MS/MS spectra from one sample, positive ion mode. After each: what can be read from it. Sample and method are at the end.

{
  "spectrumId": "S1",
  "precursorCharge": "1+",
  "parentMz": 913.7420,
  "ms2": [[335.217, 100, "C18H32NaO4+"], [57.069, 82, "C4H9+"], [71.085, 42, "C5H11+"], [83.087, 41], [95.085, 40, "C7H11+"], [67.053, 37], [55.054, 29, "C4H7+"], [69.069, 27, "C5H9+"], [336.223, 23], [85.101, 19, "C6H13+"], [109.099, 18], [81.069, 16], [658.508, 15], [79.054, 14, "C6H7+"], [93.070, 12, "C7H9+"], [630.477, 12], [657.499, 10, "C39H70NaO6+"], [101.080, 10], [305.201, 9], [97.102, 9, "C7H13+"], [629.467, 9, "C37H66NaO6+"], [119.080, 8], [306.207, 8], [72.089, 8], [155.107, 7, "C9H15O2+"], [111.116, 7, "C8H15+"], [131.088, 6], [579.521, 6], [125.097, 6, "C8H13O+"], [742.596, 6], [125.057, 6, "C5H10NaO2+"], [271.086, 6], [541.014, 5], [58.075, 5], [145.100, 5], [98.102, 5]]
}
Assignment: Ion formula probably C55H102NaO8+. Elutes at 3.4 min.

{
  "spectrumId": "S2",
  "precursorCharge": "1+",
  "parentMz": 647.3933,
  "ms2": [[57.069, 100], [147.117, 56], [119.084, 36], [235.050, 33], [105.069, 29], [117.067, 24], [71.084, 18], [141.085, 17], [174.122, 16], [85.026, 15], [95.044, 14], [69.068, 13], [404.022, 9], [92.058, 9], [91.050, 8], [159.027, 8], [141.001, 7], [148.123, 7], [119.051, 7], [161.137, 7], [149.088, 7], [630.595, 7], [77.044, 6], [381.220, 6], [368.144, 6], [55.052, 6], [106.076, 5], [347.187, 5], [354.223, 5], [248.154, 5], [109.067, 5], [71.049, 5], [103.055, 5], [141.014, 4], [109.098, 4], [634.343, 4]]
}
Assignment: Low-mass fragments fit 174.122 C7H16N3O2+, 71.084 C5H11+, 69.068 C5H9+, 57.069 C4H9+. No confident formula. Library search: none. Elutes at 3.2 min.

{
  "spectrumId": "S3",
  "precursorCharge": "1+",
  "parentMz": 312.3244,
  "ms2": [[72.045, 100, "C3H6NO+"], [55.017, 38, "C3H3O+"], [55.057, 28], [57.031, 20], [57.069, 19, "C4H9+"], [73.049, 18], [101.077, 17], [100.075, 16, "C5H10NO+"], [130.143, 15], [72.083, 12], [93.889, 7], [77.040, 6], [69.067, 6], [74.056, 6], [58.029, 5, "C2H4NO+"], [69.033, 5, "C4H5O+"], [59.069, 4], [73.083, 4]]
}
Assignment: Composition C20H42NO+; not identified further. A better scan would help confirm this. Elutes at 3.5 min.

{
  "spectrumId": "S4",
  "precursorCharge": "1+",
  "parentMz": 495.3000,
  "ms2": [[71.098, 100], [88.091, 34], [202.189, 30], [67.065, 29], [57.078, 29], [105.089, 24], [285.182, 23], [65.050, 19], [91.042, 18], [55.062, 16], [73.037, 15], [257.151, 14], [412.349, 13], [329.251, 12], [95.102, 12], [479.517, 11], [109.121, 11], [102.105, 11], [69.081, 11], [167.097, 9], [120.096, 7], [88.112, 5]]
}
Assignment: Composition C29H45NaO3P+; not identified further. This ion alone may not settle the call. Some main peaks are unassigned, so the spectrum may be mixed. Elutes at 3.1 min.

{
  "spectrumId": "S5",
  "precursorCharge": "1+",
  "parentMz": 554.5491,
  "ms2": [[57.070, 100, "C4H9+"], [88.075, 33], [71.086, 27, "C5H11+"], [70.066, 17], [55.053, 15, "C4H7+"], [85.103, 8], [83.084, 6, "C6H11+"], [102.090, 5], [69.069, 5, "C5H9+"], [67.051, 5], [89.078, 5], [97.098, 4]]
}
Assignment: Ion formula probably C35H72NO3+. Elutes at 3.5 min.

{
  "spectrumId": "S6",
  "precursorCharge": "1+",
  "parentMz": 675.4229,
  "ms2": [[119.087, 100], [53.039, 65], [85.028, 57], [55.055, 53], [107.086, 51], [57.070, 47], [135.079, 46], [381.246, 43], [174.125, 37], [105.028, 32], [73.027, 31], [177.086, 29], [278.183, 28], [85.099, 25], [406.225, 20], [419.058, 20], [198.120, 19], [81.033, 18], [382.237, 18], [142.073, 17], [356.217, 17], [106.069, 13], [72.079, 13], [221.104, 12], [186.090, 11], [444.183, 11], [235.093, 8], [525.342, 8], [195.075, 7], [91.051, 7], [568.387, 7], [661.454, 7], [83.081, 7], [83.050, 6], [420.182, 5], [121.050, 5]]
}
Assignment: Low-mass fragments fit 107.086 C8H11+, 73.027 C3H5O2+, 57.070 C4H9+, 55.055 C4H7+, 53.039 C4H5+. No confident formula. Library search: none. Elutes at 3.2 min.

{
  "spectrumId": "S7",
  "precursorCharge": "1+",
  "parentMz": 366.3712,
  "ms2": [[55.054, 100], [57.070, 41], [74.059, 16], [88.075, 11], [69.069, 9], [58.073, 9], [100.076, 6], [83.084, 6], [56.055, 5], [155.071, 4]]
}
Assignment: Tentative formulas, best first: C24H48NO+, score 0.82. If right, neutral C24H47NO, [M+H]+. Assuming C24H48NO+: assigned ions: 100.076 C5H10NO+, 88.075 C4H10NO+, 74.059 C3H8NO+, 69.069 C5H9+, 57.070 C4H9+, 55.054 C4H7+. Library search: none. Elutes at 3.4 min.

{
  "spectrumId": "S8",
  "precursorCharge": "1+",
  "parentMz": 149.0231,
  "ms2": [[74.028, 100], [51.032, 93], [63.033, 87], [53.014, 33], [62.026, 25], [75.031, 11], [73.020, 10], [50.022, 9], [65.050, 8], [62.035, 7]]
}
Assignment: Ion formula probably C8H5O3+. Some main peaks are unassigned, so the spectrum may be mixed. Elutes at 3.1 min.

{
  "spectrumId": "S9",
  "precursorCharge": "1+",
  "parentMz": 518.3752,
  "ms2": [[57.069, 100, "C4H9+"], [249.067, 49], [155.023, 15], [77.035, 15], [173.036, 11, "C7H10O3P+"], [250.067, 9], [91.054, 4, "C7H7+"]]
}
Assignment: Ion C31H53NO3P+, likely [M+NH4]+ of C31H49O3P; structure open. Likely class: Benzene and substituted derivatives. Elutes at 3.2 min.

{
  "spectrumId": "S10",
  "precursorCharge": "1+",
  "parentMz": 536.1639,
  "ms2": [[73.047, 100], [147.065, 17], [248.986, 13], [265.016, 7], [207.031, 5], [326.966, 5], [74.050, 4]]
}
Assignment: Reads as siloxane background ion. Elutes at 3.5 min.

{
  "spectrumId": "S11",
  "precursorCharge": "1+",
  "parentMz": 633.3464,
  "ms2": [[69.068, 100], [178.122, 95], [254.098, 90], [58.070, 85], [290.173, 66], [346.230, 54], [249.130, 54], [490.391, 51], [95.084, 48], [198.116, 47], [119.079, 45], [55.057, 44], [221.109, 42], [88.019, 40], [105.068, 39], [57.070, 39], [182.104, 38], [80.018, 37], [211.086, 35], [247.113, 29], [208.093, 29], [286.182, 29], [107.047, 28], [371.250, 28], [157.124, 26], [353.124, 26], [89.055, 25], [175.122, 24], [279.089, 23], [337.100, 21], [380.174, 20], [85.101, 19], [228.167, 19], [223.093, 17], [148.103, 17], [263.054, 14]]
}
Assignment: Composition C40H51NaO3P+; not identified further. This ion alone may not settle the call. Elutes at 3.4 min.

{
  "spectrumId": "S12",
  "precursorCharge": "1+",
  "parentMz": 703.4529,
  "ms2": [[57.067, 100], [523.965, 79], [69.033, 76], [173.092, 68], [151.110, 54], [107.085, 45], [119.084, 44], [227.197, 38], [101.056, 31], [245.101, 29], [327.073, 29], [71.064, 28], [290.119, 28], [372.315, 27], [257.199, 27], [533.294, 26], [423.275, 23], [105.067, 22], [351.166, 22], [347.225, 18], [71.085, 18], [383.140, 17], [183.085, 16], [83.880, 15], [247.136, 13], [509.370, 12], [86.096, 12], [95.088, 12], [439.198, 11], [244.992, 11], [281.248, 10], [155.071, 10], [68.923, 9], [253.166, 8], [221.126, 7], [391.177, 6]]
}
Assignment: Low-mass fragments fit 86.096 C5H12N+, 71.085 C5H11+. No confident formula. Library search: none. Elutes at 3.4 min.

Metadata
Species: Antarctic bacteria
Mass spectrometer: Agilent QTOF
Preparation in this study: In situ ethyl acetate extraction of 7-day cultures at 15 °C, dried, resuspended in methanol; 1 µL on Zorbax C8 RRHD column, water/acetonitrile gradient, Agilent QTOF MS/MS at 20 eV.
Medium: CGA
Treatment: lipopolysaccharide (LPS)
Title: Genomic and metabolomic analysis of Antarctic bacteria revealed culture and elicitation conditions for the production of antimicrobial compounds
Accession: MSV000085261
